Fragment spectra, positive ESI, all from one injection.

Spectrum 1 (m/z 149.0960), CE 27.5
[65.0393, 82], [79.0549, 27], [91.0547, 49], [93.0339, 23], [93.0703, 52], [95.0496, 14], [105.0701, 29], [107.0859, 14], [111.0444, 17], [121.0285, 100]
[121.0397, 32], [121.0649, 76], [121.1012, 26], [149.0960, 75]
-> Composition C10H13O+; not identified further.
Fragment ions: 149.0960 = precursor; 121.1012 = C9H13+; 121.0649 = C8H9O+; 107.0859 = C8H11+; 105.0701 = C8H9+; 95.0496 = C6H7O+; 93.0703 = C7H9+; 93.0339 = C6H5O+; 91.0547 = C7H7+; 79.0549 = C6H7+; 65.0393 = C5H5+

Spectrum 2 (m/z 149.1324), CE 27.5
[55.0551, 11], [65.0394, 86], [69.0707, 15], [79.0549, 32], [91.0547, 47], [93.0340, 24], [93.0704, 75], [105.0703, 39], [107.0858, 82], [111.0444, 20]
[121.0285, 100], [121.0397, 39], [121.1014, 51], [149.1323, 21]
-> Composition C11H17+; not identified further.
Fragment ions: 149.1323 = precursor; 121.1014 = C9H13+; 107.0858 = C8H11+; 105.0703 = C8H9+; 93.0704 = C7H9+; 91.0547 = C7H7+; 79.0549 = C6H7+; 69.0707 = C5H9+; 65.0394 = C5H5+; 55.0551 = C4H7+

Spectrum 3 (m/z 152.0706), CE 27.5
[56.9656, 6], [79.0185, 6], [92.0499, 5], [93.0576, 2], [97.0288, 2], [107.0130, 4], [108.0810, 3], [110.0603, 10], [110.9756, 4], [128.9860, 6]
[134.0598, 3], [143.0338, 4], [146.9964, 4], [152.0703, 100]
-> Ion C8H10NO2+, likely [M+H]+ of C8H9NO2; structure open.
Fragment ions: 152.0703 = precursor; 134.0598 = C8H8NO+; 110.0603 = C6H8NO+; 108.0810 = C7H10N+; 97.0288 = C5H5O2+; 93.0576 = C6H7N+•; 92.0499 = C6H6N+; 79.0185 = C5H3O+

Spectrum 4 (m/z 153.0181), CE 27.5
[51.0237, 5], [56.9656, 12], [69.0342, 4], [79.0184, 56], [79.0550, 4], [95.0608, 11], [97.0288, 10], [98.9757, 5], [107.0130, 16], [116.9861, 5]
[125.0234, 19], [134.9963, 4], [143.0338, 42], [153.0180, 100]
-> [M+H-H2O]+ of C7H6O5, probably Gallic acid, O=C(O)c1cc(O)c(O)c(O)c1.
Fragment ions: 153.0180 = precursor; 125.0234 = C6H5O3+; 97.0288 = C5H5O2+; 79.0184 = C5H3O+; 69.0342 = C4H5O+; 51.0237 = C4H3+
Chance of each structure for C7H6O5 [M+H-H2O]+: Gallic acid, O=C(O)c1cc(O)c(O)c(O)c1 (75%); other (25%)

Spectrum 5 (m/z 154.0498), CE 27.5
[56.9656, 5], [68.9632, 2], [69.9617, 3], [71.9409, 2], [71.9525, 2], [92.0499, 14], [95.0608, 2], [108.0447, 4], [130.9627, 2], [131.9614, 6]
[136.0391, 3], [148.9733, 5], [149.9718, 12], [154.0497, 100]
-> Ion C7H8NO3+, likely [M+H]+ of C7H7NO3; structure open.

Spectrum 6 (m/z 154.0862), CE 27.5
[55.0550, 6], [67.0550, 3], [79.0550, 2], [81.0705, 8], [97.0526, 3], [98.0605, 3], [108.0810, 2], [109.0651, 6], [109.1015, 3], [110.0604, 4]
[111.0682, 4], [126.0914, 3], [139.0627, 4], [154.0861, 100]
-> Ion C8H12NO2+, likely [M+H]+ of C8H11NO2; structure open.
Fragment ions: 154.0861 = precursor; 139.0627 = C7H9NO2+•; 126.0914 = C7H12NO+; 110.0604 = C6H8NO+; 109.0651 = C7H9O+; 108.0810 = C7H10N+; 98.0605 = C5H8NO+; 81.0705 = C6H9+; 79.0550 = C6H7+; 67.0550 = C5H7+; 55.0550 = C4H7+

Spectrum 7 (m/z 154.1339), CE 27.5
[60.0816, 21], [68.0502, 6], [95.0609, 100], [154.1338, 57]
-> [M]+ of C8H16N3; best candidate, uncertain: 2-(1H-imidazol-5-yl)ethyl-trimethylazanium, C[N+](C)(C)CCc1cnc[nH]1.
Fragment ions: 154.1338 = precursor; 95.0609 = C5H7N2+; 68.0502 = C4H6N+; 60.0816 = C3H10N+
Chance of each structure for C8H16N3 [M]+: 2-(1H-imidazol-5-yl)ethyl-trimethylazanium, C[N+](C)(C)CCc1cnc[nH]1 (64%); other (36%)

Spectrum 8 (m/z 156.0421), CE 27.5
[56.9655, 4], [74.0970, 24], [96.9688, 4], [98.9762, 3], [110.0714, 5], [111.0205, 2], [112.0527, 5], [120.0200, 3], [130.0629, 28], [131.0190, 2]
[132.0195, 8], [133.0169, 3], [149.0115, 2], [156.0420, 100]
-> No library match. No formula scored well. Losses from the precursor: 2 H2O to 120.0200, CO2 to 112.0527, C3H9N to 96.9688.

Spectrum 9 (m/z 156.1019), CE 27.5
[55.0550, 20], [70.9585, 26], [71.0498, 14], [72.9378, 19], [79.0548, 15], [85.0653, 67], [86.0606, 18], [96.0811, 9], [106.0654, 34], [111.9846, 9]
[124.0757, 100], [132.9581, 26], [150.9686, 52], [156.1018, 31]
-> Ion C8H14NO2+, likely [M+H]+ of C8H13NO2; structure open.
Fragment ions: 156.1018 = precursor; 124.0757 = C7H10NO+; 106.0654 = C7H8N+; 96.0811 = C6H10N+; 86.0606 = C4H8NO+; 85.0653 = C5H9O+; 79.0548 = C6H7+; 71.0498 = C4H7O+; 55.0550 = C4H7+

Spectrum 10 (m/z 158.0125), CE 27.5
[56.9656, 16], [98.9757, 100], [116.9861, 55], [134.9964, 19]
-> Probably not a sample metabolite as such: calcium adduct ion, CaC4H8NO3+.

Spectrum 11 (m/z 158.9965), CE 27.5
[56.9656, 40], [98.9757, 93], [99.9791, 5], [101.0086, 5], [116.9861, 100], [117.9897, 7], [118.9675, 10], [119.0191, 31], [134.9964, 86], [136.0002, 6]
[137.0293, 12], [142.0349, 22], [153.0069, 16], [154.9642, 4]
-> Reads as inorganic or metal-containing ion.

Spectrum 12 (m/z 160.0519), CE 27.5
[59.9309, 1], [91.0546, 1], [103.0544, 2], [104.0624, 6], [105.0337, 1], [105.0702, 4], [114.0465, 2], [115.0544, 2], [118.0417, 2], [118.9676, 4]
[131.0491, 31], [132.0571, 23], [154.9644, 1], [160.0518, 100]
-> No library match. No formula scored well. Losses from the precursor: CO to 132.0571. By mass alone: 115.0544 C9H7+, 103.0544 C8H7+.

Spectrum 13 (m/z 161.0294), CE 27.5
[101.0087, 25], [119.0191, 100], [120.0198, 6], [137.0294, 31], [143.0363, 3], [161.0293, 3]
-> Probably not a sample metabolite as such: magnesium adduct ion, MgC4H9O5+.

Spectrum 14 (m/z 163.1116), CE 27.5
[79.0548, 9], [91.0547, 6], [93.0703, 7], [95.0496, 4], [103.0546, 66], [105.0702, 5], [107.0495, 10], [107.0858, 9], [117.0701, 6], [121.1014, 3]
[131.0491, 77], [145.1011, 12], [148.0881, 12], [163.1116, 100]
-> Composition C11H15O+; not identified further.
Fragment ions: 163.1116 = precursor; 148.0881 = C10H12O+•; 145.1011 = C11H13+; 121.1014 = C9H13+; 117.0701 = C9H9+; 107.0858 = C8H11+; 107.0495 = C7H7O+; 105.0702 = C8H9+; 103.0546 = C8H7+; 95.0496 = C6H7O+; 93.0703 = C7H9+; 91.0547 = C7H7+; 79.0548 = C6H7+
Chance of each structure for C11H16O2 [M+H-H2O]+: Dihydroactinidiolide, CC1(C)CCCC2(C)OC(=O)C=C12 (4%); 3-hydroxy-3,7-dimethyl-2,3a,4,7a-tetrahydro-1H-inden-5-one, CC1=CC(=O)CC2C1CCC2(C)O (4%); CCC(O)C=CC=CC=CC(C)=O (in silico) (3%); other (89%)

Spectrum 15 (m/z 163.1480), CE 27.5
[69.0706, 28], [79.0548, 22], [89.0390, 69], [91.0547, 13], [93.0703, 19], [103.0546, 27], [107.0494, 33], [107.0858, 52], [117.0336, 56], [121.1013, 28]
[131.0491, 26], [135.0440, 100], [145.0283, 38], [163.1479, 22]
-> Composition C12H19+; not identified further.

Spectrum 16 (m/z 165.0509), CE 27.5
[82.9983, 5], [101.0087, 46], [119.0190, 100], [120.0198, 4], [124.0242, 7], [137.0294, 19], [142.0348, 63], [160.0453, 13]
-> Probably not a sample metabolite as such: magnesium adduct ion, MgC6H9N2O2+.

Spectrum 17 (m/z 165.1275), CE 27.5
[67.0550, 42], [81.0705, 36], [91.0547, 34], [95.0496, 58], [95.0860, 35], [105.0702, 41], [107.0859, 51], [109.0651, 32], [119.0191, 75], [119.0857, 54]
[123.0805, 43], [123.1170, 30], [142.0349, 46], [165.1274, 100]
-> Composition C11H17O+; not identified further.
Fragment ions: 165.1274 = precursor; 123.1170 = C9H15+; 123.0805 = C8H11O+; 119.0857 = C9H11+; 109.0651 = C7H9O+; 107.0859 = C8H11+; 105.0702 = C8H9+; 95.0860 = C7H11+; 95.0496 = C6H7O+; 91.0547 = C7H7+; 81.0705 = C6H9+; 67.0550 = C5H7+

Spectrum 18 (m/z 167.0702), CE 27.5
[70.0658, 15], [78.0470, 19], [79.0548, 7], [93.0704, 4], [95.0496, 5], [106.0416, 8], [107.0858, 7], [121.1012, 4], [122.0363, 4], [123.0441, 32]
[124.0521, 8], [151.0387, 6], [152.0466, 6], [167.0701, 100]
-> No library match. No formula scored well. Losses from the precursor: C2H2O3 to 93.0704. By mass alone: 123.0441 C7H7O2+, 107.0858 C8H11+, 95.0496 C6H7O+, 93.0704 C7H9+, 79.0548 C6H7+.

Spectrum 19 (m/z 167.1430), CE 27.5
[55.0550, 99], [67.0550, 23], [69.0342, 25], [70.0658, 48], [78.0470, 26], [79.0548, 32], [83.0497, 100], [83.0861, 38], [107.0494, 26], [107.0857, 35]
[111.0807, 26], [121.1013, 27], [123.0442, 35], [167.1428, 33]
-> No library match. No formula scored well. Losses from the precursor: C2H6O to 121.1013, C4H8 to 111.0807. By mass alone: 121.1013 C9H13+, 111.0807 C7H11O+, 107.0857 C8H11+, 83.0861 C6H11+, 83.0497 C5H7O+, 79.0548 C6H7+, 69.0342 C4H5O+.

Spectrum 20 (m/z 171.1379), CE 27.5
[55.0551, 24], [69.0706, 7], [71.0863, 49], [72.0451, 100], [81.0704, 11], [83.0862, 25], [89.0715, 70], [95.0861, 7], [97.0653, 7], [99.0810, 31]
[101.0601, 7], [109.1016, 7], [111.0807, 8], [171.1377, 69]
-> Ion C10H19O2+, likely [M+H]+ of C10H18O2; structure open.

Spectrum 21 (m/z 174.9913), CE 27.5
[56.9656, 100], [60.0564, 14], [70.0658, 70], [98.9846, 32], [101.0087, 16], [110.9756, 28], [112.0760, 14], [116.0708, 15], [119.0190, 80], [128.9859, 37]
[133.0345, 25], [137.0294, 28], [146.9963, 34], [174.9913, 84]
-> Probably not a sample metabolite as such: calcium adduct ion, CaC4H7O5+.

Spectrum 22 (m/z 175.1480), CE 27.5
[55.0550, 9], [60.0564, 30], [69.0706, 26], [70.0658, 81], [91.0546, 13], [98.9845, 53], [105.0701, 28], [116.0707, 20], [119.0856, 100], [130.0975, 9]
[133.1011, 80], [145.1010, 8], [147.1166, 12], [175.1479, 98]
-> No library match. No formula scored well. Losses from the precursor: C2H4 to 147.1166, C3H6 to 133.1011, C4H8 to 119.0856. By mass alone: 147.1166 C11H15+, 145.1010 C11H13+, 133.1011 C10H13+, 119.0856 C9H11+, 105.0701 C8H9+, 91.0546 C7H7+, 69.0706 C5H9+.

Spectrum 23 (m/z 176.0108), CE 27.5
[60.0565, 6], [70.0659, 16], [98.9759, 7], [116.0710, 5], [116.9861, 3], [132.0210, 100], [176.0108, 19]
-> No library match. Formula candidates: C5H7NO4P+ 0.22. Losses from the precursor: CO2 to 132.0210.

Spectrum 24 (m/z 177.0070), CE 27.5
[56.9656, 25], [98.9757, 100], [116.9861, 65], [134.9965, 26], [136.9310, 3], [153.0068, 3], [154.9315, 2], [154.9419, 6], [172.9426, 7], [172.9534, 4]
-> Probably not a sample metabolite as such: calcium adduct ion, CaC4H9O5+.

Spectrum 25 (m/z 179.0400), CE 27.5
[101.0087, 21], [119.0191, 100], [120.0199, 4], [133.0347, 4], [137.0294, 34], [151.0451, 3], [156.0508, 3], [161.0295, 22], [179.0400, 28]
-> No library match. No formula scored well. Losses from the precursor: H2O to 161.0295, C2H2O to 137.0294, C2H4O2 to 119.0191.

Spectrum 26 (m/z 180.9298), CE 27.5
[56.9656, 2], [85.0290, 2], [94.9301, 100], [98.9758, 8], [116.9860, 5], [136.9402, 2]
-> Reads as inorganic or metal-containing ion.

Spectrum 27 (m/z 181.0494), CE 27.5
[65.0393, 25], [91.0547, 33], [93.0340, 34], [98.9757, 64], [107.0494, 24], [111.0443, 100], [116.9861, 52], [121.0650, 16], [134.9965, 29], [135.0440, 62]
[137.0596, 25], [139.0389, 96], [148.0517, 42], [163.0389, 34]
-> Ion C9H9O4+, likely [M+H]+ of C9H8O4; structure open.
Fragment ions: 163.0389 = C9H7O3+; 139.0389 = C7H7O3+; 137.0596 = C8H9O2+; 135.0440 = C8H7O2+; 111.0443 = C6H7O2+; 107.0494 = C7H7O+; 93.0340 = C6H5O+; 91.0547 = C7H7+; 65.0393 = C5H5+

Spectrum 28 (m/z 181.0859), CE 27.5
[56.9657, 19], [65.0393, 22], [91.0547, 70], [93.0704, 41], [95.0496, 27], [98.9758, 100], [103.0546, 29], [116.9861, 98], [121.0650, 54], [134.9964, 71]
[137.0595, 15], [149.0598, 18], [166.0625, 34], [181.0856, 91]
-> Composition C10H13O3+; not identified further.
Fragment ions: 181.0856 = precursor; 166.0625 = C9H10O3+•; 149.0598 = C9H9O2+; 137.0595 = C8H9O2+; 121.0650 = C8H9O+; 103.0546 = C8H7+; 95.0496 = C6H7O+; 93.0704 = C7H9+; 91.0547 = C7H7+; 65.0393 = C5H5+

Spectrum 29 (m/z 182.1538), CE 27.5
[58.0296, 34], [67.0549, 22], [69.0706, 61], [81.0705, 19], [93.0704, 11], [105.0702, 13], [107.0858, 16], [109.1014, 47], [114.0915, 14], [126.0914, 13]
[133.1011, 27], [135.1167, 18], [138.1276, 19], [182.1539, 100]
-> Ion C11H20NO+, likely [M+H]+ of C11H19NO; structure open.
Fragment ions: 182.1539 = precursor; 138.1276 = C9H16N+; 135.1167 = C10H15+; 133.1011 = C10H13+; 126.0914 = C7H12NO+; 114.0915 = C6H12NO+; 109.1014 = C8H13+; 107.0858 = C8H11+; 105.0702 = C8H9+; 93.0704 = C7H9+; 81.0705 = C6H9+; 69.0706 = C5H9+; 67.0549 = C5H7+; 58.0296 = C2H4NO+

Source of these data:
Organism listed for the study: Stachyurus yunnanensis
Mass spectrometer: Q Exactive
Title: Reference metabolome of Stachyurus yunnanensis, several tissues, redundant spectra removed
